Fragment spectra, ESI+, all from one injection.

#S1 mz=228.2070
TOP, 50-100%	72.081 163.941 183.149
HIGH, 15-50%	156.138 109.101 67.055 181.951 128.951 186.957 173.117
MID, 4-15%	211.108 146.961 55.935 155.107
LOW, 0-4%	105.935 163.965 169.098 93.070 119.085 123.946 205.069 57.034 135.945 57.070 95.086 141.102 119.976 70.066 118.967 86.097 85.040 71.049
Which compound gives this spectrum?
Best ion formula, uncertain: C12H26N3O+. A better scan would help confirm this. Confidence 0.90. RT = 198 s.
Peak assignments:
  183.149 = C10H19N2O+ (C2H7N lost)
  156.138 = C9H18NO+ (C3H8N2 lost)
  109.101 = C8H13+
  72.081 = C4H10N+
  67.055 = C5H7+

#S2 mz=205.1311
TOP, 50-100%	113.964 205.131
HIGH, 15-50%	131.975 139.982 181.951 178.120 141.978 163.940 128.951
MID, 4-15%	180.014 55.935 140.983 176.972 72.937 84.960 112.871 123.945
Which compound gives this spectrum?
Best ion formula, uncertain: C10H18N2NaO+. Some main peaks are unassigned, so the spectrum may be mixed. RT = 199 s

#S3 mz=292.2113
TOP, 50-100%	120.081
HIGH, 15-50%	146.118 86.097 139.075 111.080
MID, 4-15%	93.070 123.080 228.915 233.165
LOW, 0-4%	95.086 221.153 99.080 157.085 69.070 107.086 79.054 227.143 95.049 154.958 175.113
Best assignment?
The ion is C14H30NO5+. A better scan would help confirm this. Confidence 0.92. RT = 200 s.
Peak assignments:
  139.075 = C8H11O2+
  123.080 = C8H11O+
  111.080 = C7H11O+
  93.070 = C7H9+

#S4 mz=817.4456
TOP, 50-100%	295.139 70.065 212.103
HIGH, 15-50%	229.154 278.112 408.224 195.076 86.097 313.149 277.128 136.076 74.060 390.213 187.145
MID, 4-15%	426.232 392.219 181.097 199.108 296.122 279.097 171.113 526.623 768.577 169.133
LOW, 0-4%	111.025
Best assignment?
Best ion formula, uncertain: C39H61N8O11+. Confidence 0.56. RT = 201 s.
Peak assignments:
  313.149 = C12H25O9+
  279.097 = C13H15N2O5+
  229.154 = C11H21N2O3+
  212.103 = C9H14N3O3+
  199.108 = C9H15N2O3+
  195.076 = C9H11N2O3+
  187.145 = C9H19N2O2+
  181.097 = C9H13N2O2+
  171.113 = C8H15N2O2+
  169.133 = C9H17N2O+
  136.076 = C8H10NO+
  86.097 = C5H12N+
  74.060 = C3H8NO+
  70.065 = C4H8N+

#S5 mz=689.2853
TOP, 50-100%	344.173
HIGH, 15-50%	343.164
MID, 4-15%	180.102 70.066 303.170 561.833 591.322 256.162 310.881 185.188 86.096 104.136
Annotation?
Low-mass fragments fit 86.096 C5H12N+, 70.066 C4H8N+. No formula scored well. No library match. RT = 202 s

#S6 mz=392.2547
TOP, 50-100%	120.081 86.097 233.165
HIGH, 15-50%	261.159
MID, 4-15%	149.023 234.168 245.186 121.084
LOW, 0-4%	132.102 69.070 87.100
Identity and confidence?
[M+H]+ of C21H33N3O4; a weak lead is Phe-Leu-Ile, CCC(C)C(NC(=O)C(CC(C)C)NC(=O)C(N)Cc1ccccc1)C(=O)O or something close to it. Likely class: Polypeptides. Confidence 0.52. RT = 204 s.
Peak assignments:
  261.159 = C15H21N2O2+
  245.186 = C12H25N2O3+
  233.165 = C14H21N2O+
  149.023 = C8H5O3+
  120.081 = C8H10N+
  86.097 = C5H12N+

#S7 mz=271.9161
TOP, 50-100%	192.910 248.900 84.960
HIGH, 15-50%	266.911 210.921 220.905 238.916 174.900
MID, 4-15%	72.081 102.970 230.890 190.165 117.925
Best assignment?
Likely inorganic or metal-containing ion. Confidence 0.80. RT = 205 s

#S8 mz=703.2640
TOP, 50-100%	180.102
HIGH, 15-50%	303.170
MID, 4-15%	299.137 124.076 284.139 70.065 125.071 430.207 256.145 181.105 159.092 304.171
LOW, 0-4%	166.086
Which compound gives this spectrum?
Best ion formula, uncertain: C33H43N4O11S+. This ion alone may not settle the call. Confidence 0.56. RT = 207 s.
Peak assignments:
  430.207 = C20H32NO9+
  303.170 = C17H23N2O3+
  299.137 = C14H21NO6+•
  284.139 = C16H18N3O2+
  256.145 = C15H18N3O+
  180.102 = C10H14NO2+
  159.092 = C10H11N2+
  125.071 = C6H9N2O+
  124.076 = C7H10NO+
  70.065 = C4H8N+

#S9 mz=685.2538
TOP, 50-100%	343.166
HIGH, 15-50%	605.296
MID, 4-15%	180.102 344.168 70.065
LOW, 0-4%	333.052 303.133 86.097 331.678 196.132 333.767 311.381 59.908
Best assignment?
Best ion formula, uncertain: C33H41N4O10S+. Likely class: Tetrapyrroles and derivatives. A better scan would help confirm this. Confidence 0.71. RT = 207 s.
Peak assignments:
  605.296 = C33H41N4O7+ (SO3 lost)
  180.102 = C10H14NO2+
  70.065 = C4H8N+

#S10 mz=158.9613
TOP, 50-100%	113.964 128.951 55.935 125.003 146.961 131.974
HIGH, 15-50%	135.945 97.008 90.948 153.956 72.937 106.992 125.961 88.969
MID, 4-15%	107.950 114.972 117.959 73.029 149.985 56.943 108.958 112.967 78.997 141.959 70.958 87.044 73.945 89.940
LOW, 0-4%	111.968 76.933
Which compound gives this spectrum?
Likely inorganic or metal-containing ion. Confidence 0.80. RT = 208 s

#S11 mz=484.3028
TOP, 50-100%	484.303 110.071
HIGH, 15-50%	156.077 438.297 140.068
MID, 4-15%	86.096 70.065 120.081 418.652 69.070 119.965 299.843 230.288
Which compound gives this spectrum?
Ion C24H42N3O7+, likely [M+H]+ of C24H41N3O7; structure open. Likely class: Carboxylic acids and derivatives. Confidence 0.78. RT = 208 s.
Peak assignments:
  484.303 = precursor
  438.297 = C23H40N3O5+ (CH2O2 lost)
  156.077 = C6H10N3O2+
  120.081 = C8H10N+
  110.071 = C5H8N3+
  86.096 = C5H12N+
  70.065 = C4H8N+
  69.070 = C5H9+
Possible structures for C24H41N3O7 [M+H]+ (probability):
  CC(CCCCCCCCCC(=O)NC(Cc1cnc[nH]1)C(=O)O)OC1OC(C)C(O)CC1O (in silico) (0.11)
  none of these (0.89)

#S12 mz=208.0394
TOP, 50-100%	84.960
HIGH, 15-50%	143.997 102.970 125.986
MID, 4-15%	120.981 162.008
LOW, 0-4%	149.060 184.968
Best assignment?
Likely calcium adduct ion: CaC7H10N3O2+. Confidence 0.80. RT = 208 s

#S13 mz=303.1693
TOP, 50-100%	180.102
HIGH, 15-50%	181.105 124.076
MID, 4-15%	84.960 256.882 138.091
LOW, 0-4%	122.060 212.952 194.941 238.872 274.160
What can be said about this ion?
Best ion formula, uncertain: C17H23N2O3+. Confidence 0.53. RT = 209 s.
Peak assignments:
  180.102 = C10H14NO2+
  138.091 = C8H12NO+
  124.076 = C7H10NO+

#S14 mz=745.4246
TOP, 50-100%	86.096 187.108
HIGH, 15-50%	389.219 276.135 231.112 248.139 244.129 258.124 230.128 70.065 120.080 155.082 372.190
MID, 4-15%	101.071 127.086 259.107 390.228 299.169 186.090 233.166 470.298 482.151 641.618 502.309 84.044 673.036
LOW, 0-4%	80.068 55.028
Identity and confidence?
Best ion formula, uncertain: C36H57N8O9+. Likely class: Polypeptides. Confidence 0.69. RT = 209 s.
Peak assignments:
  470.298 = C22H40N5O6+
  299.169 = C12H27O8+
  276.135 = C14H18N3O3+
  259.107 = C14H15N2O3+
  258.124 = C14H16N3O2+
  248.139 = C13H18N3O2+
  244.129 = C10H18N3O4+
  231.112 = C13H15N2O2+
  230.128 = C13H16N3O+
  187.108 = C8H15N2O3+
  155.082 = C7H11N2O2+
  127.086 = C6H11N2O+
  120.080 = C8H10N+
  101.071 = C4H9N2O+
  86.096 = C5H12N+
  84.044 = C4H6NO+
  70.065 = C4H8N+

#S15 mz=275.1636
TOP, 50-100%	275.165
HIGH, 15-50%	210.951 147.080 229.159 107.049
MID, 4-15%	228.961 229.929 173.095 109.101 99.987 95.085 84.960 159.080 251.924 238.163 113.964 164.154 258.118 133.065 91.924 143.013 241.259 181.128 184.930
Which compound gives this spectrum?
The ion is C17H23O3+. A better scan would help confirm this. RT = 210 s

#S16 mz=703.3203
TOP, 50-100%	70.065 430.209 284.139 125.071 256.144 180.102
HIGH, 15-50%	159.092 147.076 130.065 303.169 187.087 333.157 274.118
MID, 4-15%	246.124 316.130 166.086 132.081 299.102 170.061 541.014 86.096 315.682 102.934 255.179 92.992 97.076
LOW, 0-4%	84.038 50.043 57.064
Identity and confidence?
[M+H]+ of C35H42N8O8; probably NC(=O)CCC(NC(=O)C(Cc1c[nH]c2ccccc12)NC(=O)C1CCCN1C(=O)C(Cc1c[nH]c2ccccc12)NC(=O)C(N)CO)C(=O)O or a near isomer. Likely class: Polypeptides. Confidence 0.74. RT = 210 s.
Peak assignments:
  430.209 = C21H28N5O5+
  284.139 = C16H18N3O2+
  274.118 = C14H16N3O3+
  256.144 = C15H18N3O+
  246.124 = C13H16N3O2+
  187.087 = C11H11N2O+
  180.102 = C10H14NO2+
  170.061 = C11H8NO+
  166.086 = C9H12NO2+
  159.092 = C10H11N2+
  147.076 = C5H11N2O3+
  132.081 = C9H10N+
  130.065 = C9H8N+
  125.071 = C6H9N2O+
  97.076 = C5H9N2+
  86.096 = C5H12N+
  70.065 = C4H8N+
Possible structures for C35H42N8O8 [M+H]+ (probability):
  NC(=O)CCC(NC(=O)C(Cc1c[nH]c2ccccc12)NC(=O)C1CCCN1C(=O)C(Cc1c[nH]c2ccccc12)NC(=O)C(N)CO)C(=O)O (0.74)
  none of these (0.26)

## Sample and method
Species: Mus musculus
Mass spectrometer: Q Exactive
Preparation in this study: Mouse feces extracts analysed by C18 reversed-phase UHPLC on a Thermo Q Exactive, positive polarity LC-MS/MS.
Medium: high-fat diet
Material: feces
Genotype: wild type
Data set: SEED - Fpr1
Accession: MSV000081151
